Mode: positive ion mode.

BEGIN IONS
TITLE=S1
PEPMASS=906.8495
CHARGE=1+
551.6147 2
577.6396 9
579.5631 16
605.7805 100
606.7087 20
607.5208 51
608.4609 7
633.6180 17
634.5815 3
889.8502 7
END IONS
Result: Composition C57H112NO6+; not identified further. This scan alone may not settle the call. Retention 1762 s.

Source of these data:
Organism or sample type: Homo sapiens
MS platform: LTQ Velos ETD
Material: blood plasma
Method: LC-MS/MS lipidomics, positive mode
Data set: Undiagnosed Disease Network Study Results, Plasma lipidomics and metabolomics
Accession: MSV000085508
